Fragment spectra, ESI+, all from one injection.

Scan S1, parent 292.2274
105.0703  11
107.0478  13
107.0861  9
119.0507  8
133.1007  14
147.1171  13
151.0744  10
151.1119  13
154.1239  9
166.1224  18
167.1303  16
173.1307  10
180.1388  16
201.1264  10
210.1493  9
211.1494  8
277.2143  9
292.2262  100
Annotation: Ion C18H30NO2+, likely [M+H]+ of C18H29NO2; structure open. Observed at 251 s.

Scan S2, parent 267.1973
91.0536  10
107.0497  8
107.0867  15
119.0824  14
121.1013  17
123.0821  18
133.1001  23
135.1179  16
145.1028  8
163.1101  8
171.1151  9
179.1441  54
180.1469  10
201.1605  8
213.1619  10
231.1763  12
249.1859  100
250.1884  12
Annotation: Candidate ion formulas, none certain: C16H27O3+ (score 0.73, explains 46%). If C16H27O3+: fragment formulas: 249.1859 C16H25O2+, 179.1441 C12H19O+, 135.1179 C10H15+, 121.1013 C9H13+, 107.0497 C7H7O+, 91.0536 C7H7+. Neutral losses: H2O to 249.1859, 2 H2O to 231.1763. Observed at 259 s.

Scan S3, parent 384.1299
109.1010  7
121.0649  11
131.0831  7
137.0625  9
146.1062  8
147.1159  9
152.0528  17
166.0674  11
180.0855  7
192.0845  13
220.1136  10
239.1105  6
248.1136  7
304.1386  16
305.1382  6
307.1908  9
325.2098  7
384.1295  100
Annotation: Fragments with one fitting formula: 109.1010 C8H13+. Observed at 260 s.

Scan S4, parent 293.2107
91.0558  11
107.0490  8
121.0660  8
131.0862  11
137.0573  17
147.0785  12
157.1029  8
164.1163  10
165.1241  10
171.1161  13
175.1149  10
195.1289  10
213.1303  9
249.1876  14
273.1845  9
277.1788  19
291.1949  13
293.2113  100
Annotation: Ion formula probably C18H29O3+. Observed at 266 s.

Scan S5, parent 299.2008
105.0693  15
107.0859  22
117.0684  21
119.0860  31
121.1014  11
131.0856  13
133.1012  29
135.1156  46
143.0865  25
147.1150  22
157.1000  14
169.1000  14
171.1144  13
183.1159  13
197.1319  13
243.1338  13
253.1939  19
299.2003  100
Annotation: The ion is C20H27O2+. Observed at 268 s.
Peak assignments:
  299.2003: C20H27O2+ precursor
  253.1939: C19H25+ (loss of CH2O2)
  197.1319: C15H17+
  183.1159: C14H15+
  169.1000: C13H13+
  157.1000: C12H13+
  143.0865: C11H11+
  131.0856: C10H11+
  121.1014: C9H13+
  119.0860: C9H11+
  107.0859: C8H11+
  105.0693: C8H9+

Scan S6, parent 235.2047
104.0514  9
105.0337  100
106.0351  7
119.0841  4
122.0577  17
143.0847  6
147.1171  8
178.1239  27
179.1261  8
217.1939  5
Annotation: Candidate ion formulas, none certain: C16H27O+ (score 0.72, explains 40%). If C16H27O+: main product ions: 217.1939 C16H25+, 147.1171 C11H15+. Observed at 270 s.

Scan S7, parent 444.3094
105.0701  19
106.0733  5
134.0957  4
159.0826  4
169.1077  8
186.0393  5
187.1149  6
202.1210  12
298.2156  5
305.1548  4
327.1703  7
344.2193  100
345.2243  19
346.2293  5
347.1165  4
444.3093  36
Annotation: Fragments with one fitting formula: 169.1077 C7H13N4O+, 105.0701 C8H9+. Observed at 278 s.

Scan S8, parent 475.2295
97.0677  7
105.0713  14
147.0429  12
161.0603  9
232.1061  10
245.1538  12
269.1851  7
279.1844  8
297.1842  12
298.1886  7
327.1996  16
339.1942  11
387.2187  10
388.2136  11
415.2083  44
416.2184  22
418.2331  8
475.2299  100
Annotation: Ion formula probably C24H36NaO8+. Observed at 281 s.
Peak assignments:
  475.2299: C24H36NaO8+ precursor
  415.2083: C22H32NaO6+ (loss of C2H4O2)
  387.2187: C23H31O5+ (loss of CH5NaO3)
  327.1996: C14H31O8+
  298.1886: C18H27NaO2+•
  245.1538: C16H21O2+
  232.1061: C12H17NaO3+•
  161.0603: C10H9O2+
  147.0429: C9H7O2+

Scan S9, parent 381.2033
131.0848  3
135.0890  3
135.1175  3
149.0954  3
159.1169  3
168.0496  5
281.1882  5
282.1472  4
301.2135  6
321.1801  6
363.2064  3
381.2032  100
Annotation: Ion formula probably C22H30NaO4+. Observed at 293 s.

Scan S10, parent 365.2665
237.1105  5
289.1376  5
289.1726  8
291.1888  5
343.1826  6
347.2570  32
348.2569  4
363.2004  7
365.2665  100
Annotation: Candidate ion formulas, none certain: C22H37O4+ (score 0.68, explains 36%). If right, neutral C22H36O4, [M+H]+. If C22H37O4+: fragment formulas: 347.2570 C22H35O3+, 237.1105 C13H17O4+. Neutral losses: H2O to 347.2570. Observed at 295 s.

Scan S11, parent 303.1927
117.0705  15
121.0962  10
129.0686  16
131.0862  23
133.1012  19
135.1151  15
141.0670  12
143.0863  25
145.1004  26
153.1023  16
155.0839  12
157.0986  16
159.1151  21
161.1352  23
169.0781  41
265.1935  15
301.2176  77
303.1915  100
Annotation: Unknown. Observed at 302 s.

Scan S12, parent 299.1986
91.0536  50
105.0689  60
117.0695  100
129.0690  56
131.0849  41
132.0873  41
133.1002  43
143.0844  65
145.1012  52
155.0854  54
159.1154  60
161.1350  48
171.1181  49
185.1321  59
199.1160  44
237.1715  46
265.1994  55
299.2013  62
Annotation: Fragments with one fitting formula: 155.0854 C12H11+, 131.0849 C10H11+, 117.0695 C9H9+, 91.0536 C7H7+. Observed at 303 s.

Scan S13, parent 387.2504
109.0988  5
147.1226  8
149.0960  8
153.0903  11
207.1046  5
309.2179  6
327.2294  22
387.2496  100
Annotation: Ion formula probably C22H36NaO4+. Observed at 306 s.
Peak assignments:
  387.2496: C22H36NaO4+ precursor
  327.2294: C20H32NaO2+ (loss of C2H4O2)
  309.2179: C20H30NaO+ (loss of C2H6O3)
  153.0903: C9H13O2+
  149.0960: C10H13O+

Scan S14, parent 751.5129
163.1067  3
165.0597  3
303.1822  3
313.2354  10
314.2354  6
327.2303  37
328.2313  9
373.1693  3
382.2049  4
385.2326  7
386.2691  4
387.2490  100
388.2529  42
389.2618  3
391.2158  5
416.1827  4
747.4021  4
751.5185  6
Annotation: Ion formula probably C44H72NaO8+. Observed at 307 s.
Peak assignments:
  751.5185: C44H72NaO8+ precursor
  387.2490: C22H36NaO4+
  385.2326: C22H34NaO4+

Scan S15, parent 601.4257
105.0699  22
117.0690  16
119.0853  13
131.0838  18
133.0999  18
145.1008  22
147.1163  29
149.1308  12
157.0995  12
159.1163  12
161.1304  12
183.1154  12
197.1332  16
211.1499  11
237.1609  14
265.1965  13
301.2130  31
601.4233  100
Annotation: Fragments with one fitting formula: 159.1163 C12H15+, 147.1163 C11H15+, 119.0853 C9H11+, 105.0699 C8H9+. Observed at 311 s.

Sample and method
Source: Cyanobacteria
Acquired on: maXis
Study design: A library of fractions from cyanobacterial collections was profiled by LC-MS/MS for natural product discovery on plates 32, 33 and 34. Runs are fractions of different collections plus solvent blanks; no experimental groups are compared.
Title: Cyanobacteria Plate 32 33 34
